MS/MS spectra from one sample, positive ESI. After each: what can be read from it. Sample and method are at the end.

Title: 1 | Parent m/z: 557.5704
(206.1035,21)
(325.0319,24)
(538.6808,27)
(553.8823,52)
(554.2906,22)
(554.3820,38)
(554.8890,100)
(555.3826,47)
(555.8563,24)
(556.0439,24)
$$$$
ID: Likely inorganic or metal-containing ion. Estimated probability 0.65. Observed at 8.7 min.

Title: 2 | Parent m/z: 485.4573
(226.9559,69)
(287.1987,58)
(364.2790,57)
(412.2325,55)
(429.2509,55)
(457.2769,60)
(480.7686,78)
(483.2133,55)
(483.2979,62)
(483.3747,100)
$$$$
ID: Tentative composition C30H61O4+. This ion alone may not settle the call. Observed at 8.0 min.

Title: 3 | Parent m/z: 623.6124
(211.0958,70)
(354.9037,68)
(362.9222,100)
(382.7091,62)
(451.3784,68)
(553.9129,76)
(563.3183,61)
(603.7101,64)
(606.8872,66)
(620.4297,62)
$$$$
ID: Likely inorganic or metal-containing ion. Estimated probability 0.65. Observed at 9.8 min.

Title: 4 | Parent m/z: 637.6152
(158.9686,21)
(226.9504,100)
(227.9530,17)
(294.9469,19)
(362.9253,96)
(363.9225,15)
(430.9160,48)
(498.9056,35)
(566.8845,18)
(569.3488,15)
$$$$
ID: Likely inorganic or metal-containing ion. Estimated probability 0.65. Observed at 9.8 min.

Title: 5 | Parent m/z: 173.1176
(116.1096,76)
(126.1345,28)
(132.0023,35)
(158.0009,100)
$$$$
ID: Tentative composition C9H17O3+. Much of the strong signal is not assigned to this ion. Observed at 5.0 min.

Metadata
Study organism: Homo sapiens
MS platform: maXis
Study design: Skin swabs from many body sites of two healthy volunteers were analysed by LC-MS/MS to map the molecular composition of the skin surface in 3D. Beauty products used by the subjects and blanks are also included.
Title: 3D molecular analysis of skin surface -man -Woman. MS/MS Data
